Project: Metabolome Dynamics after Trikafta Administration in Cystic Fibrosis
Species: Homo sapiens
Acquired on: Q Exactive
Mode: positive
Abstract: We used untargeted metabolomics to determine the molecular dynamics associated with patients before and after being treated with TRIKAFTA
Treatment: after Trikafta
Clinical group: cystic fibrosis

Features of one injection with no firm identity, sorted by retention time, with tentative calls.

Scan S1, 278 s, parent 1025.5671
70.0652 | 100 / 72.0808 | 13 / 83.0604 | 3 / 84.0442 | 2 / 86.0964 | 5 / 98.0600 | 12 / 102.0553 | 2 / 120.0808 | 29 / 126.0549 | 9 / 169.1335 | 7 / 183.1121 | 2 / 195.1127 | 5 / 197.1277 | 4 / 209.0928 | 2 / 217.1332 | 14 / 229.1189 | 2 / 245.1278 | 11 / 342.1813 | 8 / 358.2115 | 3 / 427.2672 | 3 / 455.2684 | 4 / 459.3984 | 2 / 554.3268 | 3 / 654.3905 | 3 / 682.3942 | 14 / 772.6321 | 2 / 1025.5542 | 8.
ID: C50H77N10O13+; most likely C50H76N10O13 as [M+H]+. No structure assigned. (p = 0.74).
Peaks: 342.1813 = C19H24N3O3+; 245.1278 = C14H17N2O2+; 217.1332 = C13H17N2O+; 197.1277 = C10H17N2O2+; 195.1127 = C10H15N2O2+; 169.1335 = C9H17N2O+; 126.0549 = C6H8NO2+; 120.0808 = C8H10N+; 98.0600 = C5H8NO+; 86.0964 = C5H12N+; 72.0808 = C4H10N+; 70.0652 = C4H8N+

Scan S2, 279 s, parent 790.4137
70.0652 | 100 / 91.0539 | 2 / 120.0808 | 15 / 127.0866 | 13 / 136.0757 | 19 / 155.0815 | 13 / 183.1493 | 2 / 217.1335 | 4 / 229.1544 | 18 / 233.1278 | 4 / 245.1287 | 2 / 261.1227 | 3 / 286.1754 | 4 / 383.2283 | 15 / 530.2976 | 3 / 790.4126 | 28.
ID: [M+H]+ of C41H55N7O9; a weak lead is CCC(C)C(NC(=O)C1CCCN1C(=O)CNC(=O)C1CCCN1C(=O)C(Cc1ccccc1)NC(=O)C1CCCN1C(=O)C(N)Cc1ccc(O)cc1)C(=O)O or something close to it. (p = 0.70).
Candidates for C41H55N7O9 [M+H]+, with the chance of each: CCC(C)C(NC(=O)C1CCCN1C(=O)CNC(=O)C1CCCN1C(=O)C(Cc1ccccc1)NC(=O)C1CCCN1C(=O)C(N)Cc1ccc(O)cc1)C(=O)O 0.70; CC(C)CC(NC(=O)C1CCCN1C(=O)CNC(=O)C1CCCN1C(=O)C(Cc1ccccc1)NC(=O)C1CCCN1C(=O)C(N)Cc1ccc(O)cc1)C(=O)O (in silico) 0.03; something else 0.27
Peaks: 790.4126 = precursor; 233.1278 = C13H17N2O2+; 229.1544 = C11H21N2O3+; 155.0815 = C7H11N2O2+; 136.0757 = C8H10NO+; 127.0866 = C6H11N2O+; 120.0808 = C8H10N+; 70.0652 = C4H8N+

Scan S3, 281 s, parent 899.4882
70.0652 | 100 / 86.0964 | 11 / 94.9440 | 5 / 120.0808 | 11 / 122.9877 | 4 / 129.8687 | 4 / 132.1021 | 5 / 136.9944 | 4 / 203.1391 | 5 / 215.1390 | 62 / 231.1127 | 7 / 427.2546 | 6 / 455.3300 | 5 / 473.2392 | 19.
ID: Ion formula probably C40H68N9O14+. The selected precursor is its M+1 isotope peak. (p = 0.63)

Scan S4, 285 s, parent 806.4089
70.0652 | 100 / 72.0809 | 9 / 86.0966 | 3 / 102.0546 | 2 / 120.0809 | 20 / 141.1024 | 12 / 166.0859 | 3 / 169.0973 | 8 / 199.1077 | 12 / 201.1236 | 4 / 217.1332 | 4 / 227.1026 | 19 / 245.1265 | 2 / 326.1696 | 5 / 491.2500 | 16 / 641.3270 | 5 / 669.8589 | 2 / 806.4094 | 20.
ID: [M+H]+ of C41H55N7O10; a weak lead is CC(N)C(=O)N1CCCC1C(=O)NC(Cc1ccccc1)C(=O)N1CCCC1C(=O)NC(CCC(=O)O)C(=O)NC(C(=O)NC(Cc1ccccc1)C(=O)O)C(C)C or something close to it. (p = 0.68).
Candidates for C41H55N7O10 [M+H]+, with the chance of each: CC(N)C(=O)N1CCCC1C(=O)NC(Cc1ccccc1)C(=O)N1CCCC1C(=O)NC(CCC(=O)O)C(=O)NC(C(=O)NC(Cc1ccccc1)C(=O)O)C(C)C 0.68; something else 0.32
Peaks: 806.4094 = precursor; 641.3270 = C32H45N6O8+; 491.2500 = C24H35N4O7+; 227.1026 = C10H15N2O4+; 217.1332 = C13H17N2O+; 199.1077 = C9H15N2O3+; 169.0973 = C8H13N2O2+; 141.1024 = C7H13N2O+; 120.0809 = C8H10N+; 72.0809 = C4H10N+; 70.0652 = C4H8N+

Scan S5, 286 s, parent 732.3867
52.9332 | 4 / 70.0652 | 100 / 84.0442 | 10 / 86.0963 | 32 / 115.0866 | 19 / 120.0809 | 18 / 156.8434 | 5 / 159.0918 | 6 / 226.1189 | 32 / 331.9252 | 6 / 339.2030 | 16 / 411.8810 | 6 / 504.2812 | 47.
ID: By mass alone: 159.0918 C10H11N2+, 120.0809 C8H10N+, 115.0866 C5H11N2O+, 86.0963 C5H12N+, 84.0442 C4H6NO+, 70.0652 C4H8N+. Tentative formulas, best first: C29H58N5O16+ 0.10. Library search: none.

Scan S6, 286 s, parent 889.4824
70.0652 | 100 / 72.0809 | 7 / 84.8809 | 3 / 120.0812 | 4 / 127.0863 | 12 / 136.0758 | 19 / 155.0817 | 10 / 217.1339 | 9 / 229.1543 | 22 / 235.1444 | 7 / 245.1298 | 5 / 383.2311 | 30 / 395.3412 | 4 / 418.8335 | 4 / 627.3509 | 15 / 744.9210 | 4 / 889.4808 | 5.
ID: [M+H]+ of C46H64N8O10; a weak lead is CCC(C)C(NC(=O)C1CCCN1C(=O)CNC(=O)C1CCCN1C(=O)C(Cc1ccccc1)NC(=O)C1CCCN1C(=O)C(Cc1ccc(O)cc1)NC(=O)C(N)C(C)C)C(=O)O or something close to it. Class: Carboxylic acids and derivatives. (p = 0.52).
Candidates for C46H64N8O10 [M+H]+, with the chance of each: CCC(C)C(NC(=O)C1CCCN1C(=O)CNC(=O)C1CCCN1C(=O)C(Cc1ccccc1)NC(=O)C1CCCN1C(=O)C(Cc1ccc(O)cc1)NC(=O)C(N)C(C)C)C(=O)O 0.23; CCC(C)C(NC(=O)C1CCCN1C(=O)CNC(=O)C1CCCN1C(=O)C(Cc1ccccc1)NC(=O)C1CCCN1C(=O)C(NC(=O)C(N)Cc1ccc(O)cc1)C(C)C)C(=O)O (in silico) 0.03; something else 0.74
Peaks: 889.4808 = precursor; 383.2311 = C19H27N8O+; 235.1444 = C13H19N2O2+; 229.1543 = C11H21N2O3+; 217.1339 = C13H17N2O+; 155.0817 = C7H11N2O2+; 136.0758 = C8H10NO+; 127.0863 = C6H11N2O+; 120.0812 = C8H10N+; 72.0809 = C4H10N+; 70.0652 = C4H8N+

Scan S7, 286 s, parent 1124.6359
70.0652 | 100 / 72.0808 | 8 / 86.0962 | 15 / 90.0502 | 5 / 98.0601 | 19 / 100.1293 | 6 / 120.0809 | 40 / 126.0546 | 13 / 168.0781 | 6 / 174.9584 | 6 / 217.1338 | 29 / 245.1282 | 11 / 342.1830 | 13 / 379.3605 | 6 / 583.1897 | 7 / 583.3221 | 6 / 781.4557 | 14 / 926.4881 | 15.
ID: By mass alone: 120.0809 C8H10N+, 98.0601 C5H8NO+, 86.0962 C5H12N+, 72.0808 C4H10N+, 70.0652 C4H8N+. Formula: undetermined. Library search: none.

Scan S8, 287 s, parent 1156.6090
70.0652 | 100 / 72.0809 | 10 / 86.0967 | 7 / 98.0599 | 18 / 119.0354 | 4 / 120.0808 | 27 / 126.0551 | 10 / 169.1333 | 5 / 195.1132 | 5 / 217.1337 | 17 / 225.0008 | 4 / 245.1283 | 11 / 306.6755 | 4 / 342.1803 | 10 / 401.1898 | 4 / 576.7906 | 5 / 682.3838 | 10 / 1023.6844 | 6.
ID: By mass alone: 126.0551 C6H8NO2+, 120.0808 C8H10N+, 98.0599 C5H8NO+, 86.0967 C5H12N+, 72.0809 C4H10N+, 70.0652 C4H8N+. Formula: undetermined. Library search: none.

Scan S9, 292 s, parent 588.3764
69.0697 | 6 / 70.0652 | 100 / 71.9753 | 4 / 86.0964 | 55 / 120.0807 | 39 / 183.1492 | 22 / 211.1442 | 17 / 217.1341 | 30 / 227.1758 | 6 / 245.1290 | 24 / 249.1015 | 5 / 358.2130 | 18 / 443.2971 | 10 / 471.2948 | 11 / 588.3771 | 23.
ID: [M+H]+ of C31H49N5O6; a weak lead is CCC(C)C(NC(=O)C1CCCN1C(=O)C(N)Cc1ccccc1)C(=O)NC(CC(C)C)C(=O)NC(C(=O)O)C(C)C or something close to it. Class: Polypeptides. (p = 0.53).
Candidates for C31H49N5O6 [M+H]+, with the chance of each: CCC(C)C(NC(=O)C(NC(=O)C1CCCN1C(=O)C(N)Cc1ccccc1)C(C)CC)C(=O)NC(C(=O)O)C(C)C 0.30; CCC(C)C(NC(=O)C1CCCN1C(=O)C(N)Cc1ccccc1)C(=O)NC(CC(C)C)C(=O)NC(C(=O)O)C(C)C 0.08; something else 0.62
Peaks: 588.3771 = precursor; 471.2948 = C26H39N4O4+; 358.2130 = C20H28N3O3+; 249.1015 = C16H13N2O+; 245.1290 = C14H17N2O2+; 227.1758 = C12H23N2O2+; 217.1341 = C13H17N2O+; 211.1442 = C11H19N2O2+; 183.1492 = C10H19N2O+; 120.0807 = C8H10N+; 86.0964 = C5H12N+; 70.0652 = C4H8N+; 69.0697 = C5H9+

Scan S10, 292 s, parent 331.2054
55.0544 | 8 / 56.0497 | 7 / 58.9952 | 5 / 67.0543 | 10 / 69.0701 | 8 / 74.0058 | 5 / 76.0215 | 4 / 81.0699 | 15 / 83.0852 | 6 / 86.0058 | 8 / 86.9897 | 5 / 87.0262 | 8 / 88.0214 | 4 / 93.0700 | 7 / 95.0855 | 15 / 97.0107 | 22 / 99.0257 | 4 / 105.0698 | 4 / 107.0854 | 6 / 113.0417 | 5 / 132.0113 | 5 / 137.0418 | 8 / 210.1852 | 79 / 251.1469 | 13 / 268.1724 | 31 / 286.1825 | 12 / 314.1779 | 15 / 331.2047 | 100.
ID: C16H31N2O3S+; most likely C16H30N2O3S as [M+H]+. No structure assigned. (p = 0.82).
Peaks: 331.2047 = precursor; 314.1779 = C16H28NO3S+ (loss of NH3); 286.1825 = C15H28NO2S+ (loss of CH3NO); 268.1724 = C15H26NOS+ (loss of CH5NO2); 251.1469 = C15H23OS+ (loss of CH8N2O2); 210.1852 = C13H24NO+; 137.0418 = C8H9S+; 132.0113 = C4H6NO2S+; 113.0417 = C6H9S+; 107.0854 = C8H11+; 105.0698 = C8H9+; 99.0257 = C5H7S+; 97.0107 = C5H5S+; 95.0855 = C7H11+; 93.0700 = C7H9+; 88.0214 = C3H6NS+; 87.0262 = C4H7S+; 86.9897 = C3H3OS+; 86.0058 = C3H4NS+; 83.0852 = C6H11+; 81.0699 = C6H9+; 76.0215 = C2H6NS+; 74.0058 = C2H4NS+; 69.0701 = C5H9+; 67.0543 = C5H7+; 58.9952 = C2H3S+; 56.0497 = C3H6N+; 55.0544 = C4H7+

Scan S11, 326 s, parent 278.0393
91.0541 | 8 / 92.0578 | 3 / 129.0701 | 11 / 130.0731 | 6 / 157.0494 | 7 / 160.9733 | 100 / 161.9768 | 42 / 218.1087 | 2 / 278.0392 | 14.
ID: Reads as inorganic or metal-containing ion. (p = 0.80)

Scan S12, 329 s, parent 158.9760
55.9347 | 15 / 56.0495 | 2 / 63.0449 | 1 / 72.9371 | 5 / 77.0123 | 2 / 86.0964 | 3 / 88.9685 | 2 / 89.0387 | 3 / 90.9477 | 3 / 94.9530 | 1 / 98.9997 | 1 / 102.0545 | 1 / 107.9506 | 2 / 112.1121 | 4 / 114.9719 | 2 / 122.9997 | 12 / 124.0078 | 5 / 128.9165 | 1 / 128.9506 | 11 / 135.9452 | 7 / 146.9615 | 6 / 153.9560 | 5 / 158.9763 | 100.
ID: Neutral losses: HCl to 122.9997. Formula: undetermined. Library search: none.

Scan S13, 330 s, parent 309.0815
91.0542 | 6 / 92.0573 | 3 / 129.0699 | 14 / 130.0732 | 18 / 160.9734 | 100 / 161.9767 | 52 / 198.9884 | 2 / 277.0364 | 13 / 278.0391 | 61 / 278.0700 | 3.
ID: Neutral losses: CH5N to 278.0391. By mass alone: 91.0542 C7H7+. Formula: undetermined. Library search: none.

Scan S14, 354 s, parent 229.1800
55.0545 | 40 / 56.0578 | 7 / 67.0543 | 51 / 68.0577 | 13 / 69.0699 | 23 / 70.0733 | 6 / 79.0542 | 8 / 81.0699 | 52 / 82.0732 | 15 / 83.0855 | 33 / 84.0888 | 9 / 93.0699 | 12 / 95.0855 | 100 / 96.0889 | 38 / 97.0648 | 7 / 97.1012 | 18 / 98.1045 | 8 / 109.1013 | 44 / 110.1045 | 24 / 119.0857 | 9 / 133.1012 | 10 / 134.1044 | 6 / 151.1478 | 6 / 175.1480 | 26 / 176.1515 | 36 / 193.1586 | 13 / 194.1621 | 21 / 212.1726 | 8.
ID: The ion is C13H25O3+. (p = 1.00).
Peaks: 193.1586 = C13H21O+ (loss of 2 H2O); 175.1480 = C13H19+ (loss of 3 H2O); 151.1478 = C11H19+ (loss of C2H6O3); 133.1012 = C10H13+ (loss of C3H12O3); 119.0857 = C9H11+; 109.1013 = C8H13+; 97.1012 = C7H13+; 97.0648 = C6H9O+; 95.0855 = C7H11+; 93.0699 = C7H9+; 83.0855 = C6H11+; 81.0699 = C6H9+; 79.0542 = C6H7+; 69.0699 = C5H9+; 67.0543 = C5H7+; 55.0545 = C4H7+

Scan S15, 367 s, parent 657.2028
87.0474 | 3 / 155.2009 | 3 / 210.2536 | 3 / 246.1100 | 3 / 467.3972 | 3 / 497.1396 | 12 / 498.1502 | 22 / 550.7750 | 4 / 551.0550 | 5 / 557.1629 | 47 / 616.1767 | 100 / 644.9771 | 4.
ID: Tentative formulas, best first: C42H29N2O6+ 0.24. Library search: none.

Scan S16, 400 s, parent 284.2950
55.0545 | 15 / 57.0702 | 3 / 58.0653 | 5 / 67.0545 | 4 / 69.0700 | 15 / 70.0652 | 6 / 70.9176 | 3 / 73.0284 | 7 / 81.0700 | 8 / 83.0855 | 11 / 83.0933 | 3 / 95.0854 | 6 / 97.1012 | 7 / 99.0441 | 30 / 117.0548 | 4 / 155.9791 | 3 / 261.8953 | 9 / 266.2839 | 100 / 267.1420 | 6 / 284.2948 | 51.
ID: A weak lead: SPB 18:1;O, C18H37NO, [M+H]+. (p = 0.58).
Peaks: 284.2948 = precursor; 266.2839 = C18H36N+ (loss of H2O); 97.1012 = C7H13+; 95.0854 = C7H11+; 83.0855 = C6H11+; 81.0700 = C6H9+; 70.0652 = C4H8N+; 69.0700 = C5H9+; 58.0653 = C3H8N+; 55.0545 = C4H7+

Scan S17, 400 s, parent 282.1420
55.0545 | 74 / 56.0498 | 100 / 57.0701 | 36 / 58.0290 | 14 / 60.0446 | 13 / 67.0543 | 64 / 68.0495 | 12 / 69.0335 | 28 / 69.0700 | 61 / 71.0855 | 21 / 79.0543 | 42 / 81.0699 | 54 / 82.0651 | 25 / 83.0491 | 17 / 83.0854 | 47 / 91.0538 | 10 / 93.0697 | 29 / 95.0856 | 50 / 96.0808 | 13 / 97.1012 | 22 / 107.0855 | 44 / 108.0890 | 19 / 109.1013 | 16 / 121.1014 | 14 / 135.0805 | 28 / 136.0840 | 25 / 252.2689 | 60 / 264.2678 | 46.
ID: The ion is C15H21O5+. The selected precursor is its M+1 isotope peak. (p = 0.93)

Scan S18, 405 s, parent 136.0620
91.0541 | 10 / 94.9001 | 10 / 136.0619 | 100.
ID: The ion is C5H6N5+. A better scan would help confirm this.

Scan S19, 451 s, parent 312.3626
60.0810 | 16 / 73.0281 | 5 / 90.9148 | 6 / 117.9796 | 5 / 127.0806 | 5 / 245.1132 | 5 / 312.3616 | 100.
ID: Ion formula probably C21H46N+.
